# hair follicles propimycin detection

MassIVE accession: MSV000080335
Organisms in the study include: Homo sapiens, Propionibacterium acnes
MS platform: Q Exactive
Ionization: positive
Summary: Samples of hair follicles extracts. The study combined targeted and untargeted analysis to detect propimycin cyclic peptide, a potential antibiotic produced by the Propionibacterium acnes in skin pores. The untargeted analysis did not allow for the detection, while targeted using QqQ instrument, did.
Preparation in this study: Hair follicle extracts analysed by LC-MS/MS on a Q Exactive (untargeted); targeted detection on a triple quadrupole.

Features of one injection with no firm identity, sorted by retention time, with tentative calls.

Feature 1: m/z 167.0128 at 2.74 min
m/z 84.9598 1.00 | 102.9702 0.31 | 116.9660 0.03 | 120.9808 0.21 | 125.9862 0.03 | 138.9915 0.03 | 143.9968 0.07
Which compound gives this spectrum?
Reads as inorganic or metal-containing ion. Confidence 0.80.

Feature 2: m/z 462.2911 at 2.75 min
m/z 87.0441 0.10 C4H7O2+ | 89.0597 1.00 C4H9O2+ | 90.0630 0.05 | 101.0597 0.21 C5H9O2+ | 107.0701 0.02 | 131.0703 0.03 | 133.0858 0.94 C6H13O3+ | 134.0892 0.07 | 145.0858 0.23 C7H13O3+ | 151.0964 0.03 | 163.0966 0.02 | 177.1120 0.20 C8H17O4+ | 189.1120 0.08 C9H17O4+ | 195.1225 0.08 C8H19O5+ | 207.1226 0.04 | 215.1280 0.03 | 239.1486 0.06 C10H23O6+ | 251.1487 0.04 C11H23O6+ | 295.1743 0.02 | 445.2640 0.31 C19H41O11+ (loss of NH3) | 446.2675 0.09 | 447.3462 0.03
What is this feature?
[M+NH4]+ of C19H40O11; a weak lead is OCCOCCOCCOCCOCCOCCOCCOCCOCCOCO or something close to it. Confidence 0.50.
Structure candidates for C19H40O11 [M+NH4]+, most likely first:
- OCCOCCOCCOCCOCCOCCOCCOCCOCC(O)CO (in silico), p=0.08
- OCCOCCOCCOCCOCCOCCOCCOCCOCCOCO, p=0.03
- not listed, p=0.89

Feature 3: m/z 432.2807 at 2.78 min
m/z 84.0817 0.02 | 87.0443 0.06 C4H7O2+ | 89.0597 1.00 C4H9O2+ | 90.0640 0.05 | 102.0920 0.03 | 107.0714 0.04 | 123.1181 0.05 | 133.0859 0.71 C6H13O3+ | 134.0910 0.05 | 177.1120 0.20 C8H17O4+ | 202.1103 0.05 | 216.1267 0.04 | 221.1405 0.02 | 415.2534 0.20 C18H39O10+ (loss of NH3) | 416.2645 0.05
Annotation?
Likely Nonaethylene glycol, OCCOCCOCCOCCOCCOCCOCCOCCOCCO (C18H38O10, [M+NH4]+). Likely class: Organooxygen compounds. Confidence 0.86.
Structure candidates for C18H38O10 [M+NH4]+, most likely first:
- Nonaethylene glycol, OCCOCCOCCOCCOCCOCCOCCOCCOCCO, p=0.86
- not listed, p=0.14

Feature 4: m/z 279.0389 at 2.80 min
m/z 82.9893 0.51 H4O3P+ | 83.0492 0.67 C5H7O+ | 97.0049 0.84 CH6O3P+ | 101.0597 0.42 C5H9O2+ | 107.0853 0.11 | 117.0099 0.24 | 119.0702 0.63 C5H11O3+ | 120.0821 0.09 | 135.0206 0.31 C4H8O3P+ | 135.0803 0.13 | 149.0251 0.32 | 149.0376 0.10 | 153.0312 0.23 C4H10O4P+ | 165.0311 0.22 C5H10O4P+ | 183.0417 1.00 C5H12O5P+ (loss of CH5O3P) | 197.0571 0.48 C6H14O5P+ (loss of H3O3P) | 201.0521 0.80 | 215.0681 0.57 | 229.0028 0.31 C5H11O6P2+ (loss of CH6O2) | 243.0173 0.10 C6H13O6P2+ (loss of 2 H2O) | 261.0325 0.16 | 279.0403 0.11 C6H17O8P2+ (precursor)
Which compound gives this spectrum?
Tentative composition C6H17O8P2+. Confidence 0.53.

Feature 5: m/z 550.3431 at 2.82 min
m/z 87.0441 0.12 C4H7O2+ | 89.0597 1.00 C4H9O2+ | 90.0629 0.04 | 99.0439 0.02 | 101.0596 0.13 C5H9O2+ | 107.0702 0.03 | 131.0702 0.02 | 133.0859 0.88 C6H13O3+ | 134.0892 0.06 | 145.0858 0.16 C7H13O3+ | 171.1019 0.02 | 177.1121 0.22 C8H17O4+ | 189.1121 0.07 C9H17O4+ | 195.1225 0.06 C8H19O5+ | 215.1283 0.03 | 221.1388 0.02 | 239.1492 0.04 C10H23O6+ | 251.1487 0.02 | 283.1738 0.03 | 447.3463 0.03 | 533.3164 0.14 C23H49O13+ (loss of NH3) | 534.3209 0.05
Annotation?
[M+NH4]+ of C23H48O13; a weak lead is OCCOCCOCCOCC(COCCOCCO)(COCCOCCO)COCCOCCO or something close to it. Confidence 0.51.

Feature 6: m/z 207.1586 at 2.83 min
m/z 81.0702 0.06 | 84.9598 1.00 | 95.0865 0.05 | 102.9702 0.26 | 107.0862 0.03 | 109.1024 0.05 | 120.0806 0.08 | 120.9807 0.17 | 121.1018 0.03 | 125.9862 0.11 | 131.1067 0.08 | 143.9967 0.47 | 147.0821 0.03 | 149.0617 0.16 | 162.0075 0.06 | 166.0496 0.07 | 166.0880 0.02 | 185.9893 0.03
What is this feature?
Tentative composition C10H23O4+. Some main peaks are unassigned, so the spectrum may be mixed.

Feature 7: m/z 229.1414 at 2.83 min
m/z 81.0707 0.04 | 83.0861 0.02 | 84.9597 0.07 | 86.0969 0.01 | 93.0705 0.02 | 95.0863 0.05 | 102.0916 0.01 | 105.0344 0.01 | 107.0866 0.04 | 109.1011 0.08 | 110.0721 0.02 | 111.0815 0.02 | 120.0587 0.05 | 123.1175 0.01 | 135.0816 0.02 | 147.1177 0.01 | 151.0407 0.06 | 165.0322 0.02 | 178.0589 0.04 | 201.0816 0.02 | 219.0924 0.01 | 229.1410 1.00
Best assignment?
Low-mass fragments fit 86.0969 C5H12N+. No formula scored well. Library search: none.

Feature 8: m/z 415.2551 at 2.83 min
m/z 87.0448 0.05 C4H7O2+ | 89.0597 1.00 C4H9O2+ | 101.0605 0.03 | 103.0394 0.06 C4H7O3+ | 119.0868 0.16 | 133.0859 0.66 C6H13O3+ | 134.0902 0.04 | 164.1535 0.02 | 177.1143 0.12 | 191.0361 0.02 | 194.9854 0.02 | 216.1263 0.04 | 218.9587 0.03
What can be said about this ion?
Likely Nonaethylene glycol, OCCOCCOCCOCCOCCOCCOCCOCCOCCO (C18H38O10, [M+H]+). Likely class: Organooxygen compounds. Confidence 0.88.
Structure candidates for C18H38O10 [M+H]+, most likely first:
- Nonaethylene glycol, OCCOCCOCCOCCOCCOCCOCCOCCOCCO, p=0.88
- not listed, p=0.12

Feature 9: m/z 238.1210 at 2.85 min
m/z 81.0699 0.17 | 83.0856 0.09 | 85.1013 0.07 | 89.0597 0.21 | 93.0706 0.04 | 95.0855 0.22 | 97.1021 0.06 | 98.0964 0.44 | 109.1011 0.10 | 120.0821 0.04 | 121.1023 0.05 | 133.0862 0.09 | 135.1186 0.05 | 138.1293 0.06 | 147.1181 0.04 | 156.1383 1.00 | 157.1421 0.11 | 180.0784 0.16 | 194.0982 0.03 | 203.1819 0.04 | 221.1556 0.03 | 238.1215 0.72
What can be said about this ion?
Low-mass fragments fit 156.1383 C9H18NO+, 133.0862 C6H13O3+, 109.1011 C8H13+, 98.0964 C6H12N+, 95.0855 C7H11+, 89.0597 C4H9O2+, 85.1013 C6H13+, 83.0856 C6H11+, 81.0699 C6H9+. No formula scored well. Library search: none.

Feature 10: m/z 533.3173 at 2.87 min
m/z 87.0441 0.10 C4H7O2+ | 89.0597 1.00 C4H9O2+ | 90.0639 0.04 | 99.0449 0.03 | 101.0597 0.13 C5H9O2+ | 107.0703 0.03 | 133.0859 0.73 C6H13O3+ | 134.0892 0.04 | 145.0858 0.13 C7H13O3+ | 177.1121 0.15 C8H17O4+ | 189.1121 0.04 | 195.1232 0.03 | 239.1526 0.03 | 447.3554 0.03
Which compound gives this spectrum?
[M+H]+ of C23H48O13; a weak lead is OCCOCCOCCOCC(COCCOCCO)(COCCOCCO)COCCOCCO or something close to it. Confidence 0.50.

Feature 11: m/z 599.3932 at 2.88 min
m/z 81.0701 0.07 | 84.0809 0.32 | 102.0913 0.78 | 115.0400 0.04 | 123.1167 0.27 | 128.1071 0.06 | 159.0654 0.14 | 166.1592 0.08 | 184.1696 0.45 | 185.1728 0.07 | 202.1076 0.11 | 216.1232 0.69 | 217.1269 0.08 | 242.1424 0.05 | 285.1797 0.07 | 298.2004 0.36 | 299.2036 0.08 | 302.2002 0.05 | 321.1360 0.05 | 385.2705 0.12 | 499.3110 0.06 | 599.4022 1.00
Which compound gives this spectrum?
Low-mass fragments fit 166.1592 C11H20N+, 128.1071 C7H14NO+, 102.0913 C5H12NO+, 84.0809 C5H10N+, 81.0701 C6H9+. No formula scored well. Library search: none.

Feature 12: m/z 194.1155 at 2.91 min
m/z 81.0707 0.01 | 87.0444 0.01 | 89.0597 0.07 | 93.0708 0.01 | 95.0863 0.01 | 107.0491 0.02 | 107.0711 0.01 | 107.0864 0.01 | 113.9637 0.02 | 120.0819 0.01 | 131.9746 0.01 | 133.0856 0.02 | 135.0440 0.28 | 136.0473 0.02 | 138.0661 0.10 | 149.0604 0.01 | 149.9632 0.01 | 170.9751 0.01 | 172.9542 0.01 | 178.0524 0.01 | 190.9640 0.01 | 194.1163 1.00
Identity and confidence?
Ion formula C9H17NNaO2+; adduct and structure open. Another ion of the same compound would help confirm this.

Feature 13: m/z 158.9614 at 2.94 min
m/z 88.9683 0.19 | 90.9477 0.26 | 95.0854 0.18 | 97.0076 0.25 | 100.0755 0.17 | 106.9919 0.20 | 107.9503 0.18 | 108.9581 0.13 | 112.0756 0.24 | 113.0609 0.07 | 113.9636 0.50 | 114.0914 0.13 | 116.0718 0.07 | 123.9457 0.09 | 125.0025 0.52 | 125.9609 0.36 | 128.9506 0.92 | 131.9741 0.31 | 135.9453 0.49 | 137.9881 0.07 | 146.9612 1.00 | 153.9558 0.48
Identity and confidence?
Reads as inorganic or metal-containing ion. Confidence 0.80.

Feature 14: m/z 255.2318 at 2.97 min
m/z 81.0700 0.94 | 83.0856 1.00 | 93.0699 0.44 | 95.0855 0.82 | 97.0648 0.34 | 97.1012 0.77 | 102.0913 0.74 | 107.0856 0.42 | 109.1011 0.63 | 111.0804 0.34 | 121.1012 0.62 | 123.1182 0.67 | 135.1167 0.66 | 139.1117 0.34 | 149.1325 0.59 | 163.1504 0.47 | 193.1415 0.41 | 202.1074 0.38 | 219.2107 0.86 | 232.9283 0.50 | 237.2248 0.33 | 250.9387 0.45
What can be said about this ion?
Losses from the precursor: 2 H2O to 219.2107. Low-mass fragments fit 109.1011 C8H13+, 97.1012 C7H13+, 97.0648 C6H9O+, 95.0855 C7H11+, 83.0856 C6H11+, 81.0700 C6H9+. No formula scored well. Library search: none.

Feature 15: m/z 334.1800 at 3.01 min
m/z 80.0263 0.02 | 81.0700 0.05 C6H9+ | 89.0597 0.03 | 115.0389 0.04 | 120.0574 1.00 C5H11ClN+ | 121.0608 0.06 | 122.0544 0.19 | 123.1167 0.19 | 146.0733 0.03 | 334.1776 0.17 C16H29ClNO4+ (precursor)
Identity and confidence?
C16H29ClNO4+; most likely C16H28ClNO4 as [M+H]+. No structure assigned. Confidence 0.76.
Structure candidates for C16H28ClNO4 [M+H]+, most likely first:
- CC1(C)CC(OC(=O)CCCC(=O)O)CC(C)(C)N1CCCl (in silico), p=0.14
- not listed, p=0.86
